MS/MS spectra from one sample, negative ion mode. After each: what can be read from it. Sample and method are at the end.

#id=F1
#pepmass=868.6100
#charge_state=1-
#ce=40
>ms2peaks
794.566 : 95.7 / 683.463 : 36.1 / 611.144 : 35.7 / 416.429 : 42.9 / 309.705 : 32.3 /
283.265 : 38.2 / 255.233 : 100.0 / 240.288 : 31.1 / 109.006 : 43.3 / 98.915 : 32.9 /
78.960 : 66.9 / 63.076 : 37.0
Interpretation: Tentative composition C48H87NO10P-. Observed at 16.0 min.

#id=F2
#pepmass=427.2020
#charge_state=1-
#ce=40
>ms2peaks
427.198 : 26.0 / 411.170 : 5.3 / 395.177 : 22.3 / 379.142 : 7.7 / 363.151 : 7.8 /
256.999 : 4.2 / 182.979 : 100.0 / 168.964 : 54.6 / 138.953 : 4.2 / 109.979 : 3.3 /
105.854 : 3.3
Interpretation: Precursor loses CH4O to 395.177. Formula candidates: C18H35O9S- (70% of fragment height). Observed at 16.0 min.

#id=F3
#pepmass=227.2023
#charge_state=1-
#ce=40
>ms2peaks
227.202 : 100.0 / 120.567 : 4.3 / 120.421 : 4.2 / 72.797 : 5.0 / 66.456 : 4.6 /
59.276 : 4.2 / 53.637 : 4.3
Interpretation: Tentative composition C14H27O2-. This scan alone may not settle the call. Observed at 16.0 min.

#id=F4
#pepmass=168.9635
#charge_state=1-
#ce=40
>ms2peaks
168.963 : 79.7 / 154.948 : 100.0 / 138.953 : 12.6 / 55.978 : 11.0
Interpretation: Likely inorganic or metal-containing ion. This scan alone may not settle the call. Observed at 16.0 min.

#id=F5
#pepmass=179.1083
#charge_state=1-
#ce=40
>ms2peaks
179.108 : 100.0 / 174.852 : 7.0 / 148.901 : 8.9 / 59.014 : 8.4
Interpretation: Tentative composition C11H15O2-. Observed at 16.0 min.

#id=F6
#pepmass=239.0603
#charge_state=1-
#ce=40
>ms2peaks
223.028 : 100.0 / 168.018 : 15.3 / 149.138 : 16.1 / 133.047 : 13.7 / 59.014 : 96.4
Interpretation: Formula candidates: C8H15O6S- (63% of fragment height). Top candidate: [M-H]- of C8H16O6S. Assuming C8H15O6S-: fragments: 223.028 C7H11O6S-, 59.014 C2H3O2-. The spectrum may be mixed. Observed at 16.0 min.

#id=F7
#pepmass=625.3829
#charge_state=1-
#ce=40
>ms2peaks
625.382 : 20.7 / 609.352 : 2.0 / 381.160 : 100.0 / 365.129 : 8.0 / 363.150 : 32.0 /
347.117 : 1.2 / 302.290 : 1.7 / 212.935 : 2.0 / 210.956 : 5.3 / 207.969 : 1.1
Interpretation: Formula candidates: C31H61O8S2- (86% of fragment height). Top candidate: [M-H]- of C31H62O8S2. Assuming C31H61O8S2-: fragment formulas: 381.160 C16H29O8S-, 365.129 C15H25O8S-, 363.150 C16H27O7S-, 210.956 C4H3O8S-. Observed at 16.0 min.

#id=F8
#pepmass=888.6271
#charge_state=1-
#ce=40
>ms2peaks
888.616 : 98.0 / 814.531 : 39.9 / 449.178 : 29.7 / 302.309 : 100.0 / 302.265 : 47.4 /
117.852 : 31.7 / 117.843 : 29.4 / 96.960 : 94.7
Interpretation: Tentative composition C48H90NO11S-. Observed at 16.1 min.

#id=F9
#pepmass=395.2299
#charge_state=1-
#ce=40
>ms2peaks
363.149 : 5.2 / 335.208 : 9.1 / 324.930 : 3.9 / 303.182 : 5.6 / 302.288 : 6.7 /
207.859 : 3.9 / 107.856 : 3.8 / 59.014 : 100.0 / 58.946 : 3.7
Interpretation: Formula candidates: C18H35O9- (55% of fragment height). Assuming C18H35O9-: fragment formulas: 335.208 C16H31O7-, 303.182 C15H27O6-, 59.014 C2H3O2-. Observed at 16.1 min.

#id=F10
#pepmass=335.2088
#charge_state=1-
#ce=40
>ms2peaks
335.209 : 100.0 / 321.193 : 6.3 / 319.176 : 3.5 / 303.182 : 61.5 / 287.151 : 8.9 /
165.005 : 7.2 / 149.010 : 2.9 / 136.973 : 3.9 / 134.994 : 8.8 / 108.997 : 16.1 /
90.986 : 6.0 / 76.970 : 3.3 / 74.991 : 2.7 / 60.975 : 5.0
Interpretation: Precursor loses CH4O to 303.182. Formula candidates: C16H31O7- (40% of fragment height). Top candidate: [M-H]- of C16H32O7. Assuming C16H31O7-: peaks explained: 321.193 C15H29O7-, 303.182 C15H27O6-, 287.151 C14H23O6-, 165.005 C4H5O7-, 149.010 C4H5O6-, 136.973 C2HO7-, 134.994 C3H3O6-. Observed at 16.1 min.

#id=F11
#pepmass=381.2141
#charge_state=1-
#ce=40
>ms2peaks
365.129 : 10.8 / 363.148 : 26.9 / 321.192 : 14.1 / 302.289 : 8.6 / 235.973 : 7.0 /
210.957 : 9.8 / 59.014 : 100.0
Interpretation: Precursor loses C2H4O2 to 321.192. Formula candidates: C17H33O9- (44% of fragment height). Observed at 16.1 min.

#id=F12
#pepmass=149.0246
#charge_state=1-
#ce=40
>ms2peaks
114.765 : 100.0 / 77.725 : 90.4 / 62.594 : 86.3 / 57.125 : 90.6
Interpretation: Tentative composition C8H5O3-. This scan alone may not settle the call. Much of the strong signal is not assigned to this ion. Observed at 16.1 min.

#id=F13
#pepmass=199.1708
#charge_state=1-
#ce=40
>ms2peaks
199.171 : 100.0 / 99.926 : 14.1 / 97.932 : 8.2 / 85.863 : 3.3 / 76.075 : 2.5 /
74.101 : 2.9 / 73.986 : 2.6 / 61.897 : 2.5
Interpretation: Tentative composition C12H23O2-. Observed at 16.1 min.

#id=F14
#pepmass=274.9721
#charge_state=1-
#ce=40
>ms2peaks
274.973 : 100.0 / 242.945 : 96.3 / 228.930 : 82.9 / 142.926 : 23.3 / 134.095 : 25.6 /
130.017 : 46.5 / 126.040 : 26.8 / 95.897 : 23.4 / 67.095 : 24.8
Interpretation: Likely inorganic or metal-containing ion. Observed at 16.1 min.

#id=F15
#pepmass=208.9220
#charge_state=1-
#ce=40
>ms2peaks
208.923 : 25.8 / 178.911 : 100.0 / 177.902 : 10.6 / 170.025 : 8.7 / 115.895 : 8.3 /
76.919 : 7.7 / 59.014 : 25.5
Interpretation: Precursor loses CH2O to 178.911. Observed at 16.1 min.

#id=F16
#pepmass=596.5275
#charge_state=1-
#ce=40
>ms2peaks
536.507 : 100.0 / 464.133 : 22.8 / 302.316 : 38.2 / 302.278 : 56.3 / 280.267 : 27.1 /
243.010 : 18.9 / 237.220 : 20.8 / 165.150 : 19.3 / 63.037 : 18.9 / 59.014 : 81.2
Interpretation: Composition C36H70NO5-; not identified further. This scan alone may not settle the call. Observed at 16.2 min.

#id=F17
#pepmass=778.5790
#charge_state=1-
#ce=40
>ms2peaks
778.581 : 39.2 <precursor> / 717.297 : 7.5 / 697.079 : 8.0 / 496.011 : 9.4 / 420.359 : 7.0 /
331.264 : 100.0 <C22H35O2-> / 302.284 : 11.3 / 288.897 : 10.1 / 281.252 : 7.3 / 255.234 : 19.6 <C16H31O2-> /
209.848 : 6.5 / 149.126 : 7.4 / 81.026 : 6.4 / 78.959 : 28.6 <O3P->
Interpretation: Tentative composition C45H81NO7P-. Likely class: Glycerophospholipids. This scan alone may not settle the call. Observed at 16.2 min.

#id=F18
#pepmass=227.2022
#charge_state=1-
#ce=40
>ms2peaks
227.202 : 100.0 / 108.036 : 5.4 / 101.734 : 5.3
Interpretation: Tentative composition C14H27O2-. This scan alone may not settle the call. Observed at 16.2 min.

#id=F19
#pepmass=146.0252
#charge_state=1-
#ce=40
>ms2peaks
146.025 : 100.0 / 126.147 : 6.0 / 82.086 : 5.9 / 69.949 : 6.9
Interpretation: Composition C8H4NO2-; not identified further. Observed at 16.2 min.

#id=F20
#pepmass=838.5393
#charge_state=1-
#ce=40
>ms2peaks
838.541 : 20.5 <precursor> / 749.363 : 15.8 / 397.396 : 13.5 / 331.264 : 54.4 / 327.234 : 88.3 <C22H31O2-> /
302.288 : 54.6 / 283.240 : 24.2 / 281.250 : 100.0 <C18H33O2-> / 88.096 : 16.6 / 78.959 : 50.3 <O3P-> /
76.976 : 14.1 / 59.014 : 34.9 <C2H3O2->
Interpretation: Tentative composition C49H77NO8P-. Observed at 16.2 min.

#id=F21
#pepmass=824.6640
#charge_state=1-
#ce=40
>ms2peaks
824.662 : 57.5 <precursor> / 722.468 : 36.5 / 644.597 : 96.4 / 315.668 : 37.3 / 302.311 : 100.0 /
101.025 : 52.7 <C4H5O3-> / 95.060 : 36.1 / 89.025 : 92.2 <C3H5O3-> / 78.959 : 38.9 / 71.014 : 56.8 <C3H3O2-> /
59.014 : 97.4 <C2H3O2->
Interpretation: Composition C48H90NO9-; not identified further. Observed at 16.2 min.

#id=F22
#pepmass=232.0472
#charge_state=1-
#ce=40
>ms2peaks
232.047 : 100.0 <precursor> / 143.925 : 13.5 / 125.508 : 9.6 / 67.265 : 11.5 / 65.141 : 10.8 /
59.014 : 98.1 <C2H3O2-> / 57.341 : 9.7 / 50.890 : 10.9
Interpretation: Tentative composition C8H10NO7-. This scan alone may not settle the call. Observed at 16.2 min.
Structure candidates for C8H11NO7 [M-H]-, most likely first: 2,3-diacetyloxy-4-amino-4-oxobutanoic acid, CC(=O)OC(C(N)=O)C(OC(C)=O)C(=O)O, p=17%; CC(=O)OC1COC2C(O[N+](=O)[O-])COC12, p=4%; none of these, p=79%

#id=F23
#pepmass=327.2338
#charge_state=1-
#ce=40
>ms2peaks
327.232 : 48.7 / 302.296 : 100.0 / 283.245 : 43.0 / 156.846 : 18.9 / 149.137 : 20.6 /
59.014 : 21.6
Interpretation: C22H31O2-; most likely C22H32O2 as [M-H]-. No structure assigned. Much of the strong signal is not assigned to this ion. Observed at 16.2 min.

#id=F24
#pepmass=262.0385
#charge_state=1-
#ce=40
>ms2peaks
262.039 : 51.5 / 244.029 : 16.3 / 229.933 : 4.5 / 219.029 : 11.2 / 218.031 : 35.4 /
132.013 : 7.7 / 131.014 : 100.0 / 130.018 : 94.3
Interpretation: Likely metal adduct ion. Observed at 16.2 min.

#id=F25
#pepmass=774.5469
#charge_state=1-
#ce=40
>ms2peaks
721.761 : 5.9 / 464.313 : 19.7 / 446.308 : 5.5 / 329.757 : 5.2 / 327.234 : 100.0 <C22H31O2-> /
302.293 : 25.1 / 283.243 : 26.8 / 282.253 : 5.3 / 196.040 : 6.9 / 140.012 : 7.2 <C2H7NO4P-> /
85.113 : 5.8 / 78.959 : 35.4 <O3P-> / 67.073 : 4.7 / 59.014 : 5.9 <C2H3O2->
Interpretation: Tentatively the lipid PE O-40:7 (C45H78NO7P, [M-H]-). Observed at 16.3 min.

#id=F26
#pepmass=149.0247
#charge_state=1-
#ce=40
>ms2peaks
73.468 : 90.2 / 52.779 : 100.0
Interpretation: Composition C8H5O3-; not identified further. This scan alone may not settle the call. Observed at 16.3 min.

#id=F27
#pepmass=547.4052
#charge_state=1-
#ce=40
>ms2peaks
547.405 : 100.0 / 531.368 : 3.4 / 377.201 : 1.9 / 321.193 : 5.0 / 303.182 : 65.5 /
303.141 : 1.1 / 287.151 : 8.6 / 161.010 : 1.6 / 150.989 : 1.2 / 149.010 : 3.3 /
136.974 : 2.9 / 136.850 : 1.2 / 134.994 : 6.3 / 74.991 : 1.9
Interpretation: Formula candidates: C30H59O6S- (45% of fragment height). Observed at 16.4 min.

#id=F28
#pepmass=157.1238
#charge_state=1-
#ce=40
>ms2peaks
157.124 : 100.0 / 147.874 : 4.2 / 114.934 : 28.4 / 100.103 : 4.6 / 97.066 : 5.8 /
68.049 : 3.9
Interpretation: C9H17O2-; most likely C9H18O2 as [M-H]-. No structure assigned. Observed at 16.4 min.

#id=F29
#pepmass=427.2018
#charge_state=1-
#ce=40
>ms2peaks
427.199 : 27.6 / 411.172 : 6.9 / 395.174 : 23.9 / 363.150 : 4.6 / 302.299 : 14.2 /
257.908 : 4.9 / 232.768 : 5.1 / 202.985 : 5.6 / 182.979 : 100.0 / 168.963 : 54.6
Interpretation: Formula candidates: C18H35O9S- (58% of fragment height). Observed at 16.4 min.

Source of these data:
Organism or sample type: Mus musculus
MS platform: Thermo Q Exactive HF hybrid Orbitrap
Genotype: FMR1 knockout
Material: anterior cingulate cortex
Sample metadata: chromatography: Reversed phase; Thermo Hypersil GOLD aQ (100 x 2.1mm,1.9um); sample source: Anterior Cingulate Cortex; treatment: KO
Dataset: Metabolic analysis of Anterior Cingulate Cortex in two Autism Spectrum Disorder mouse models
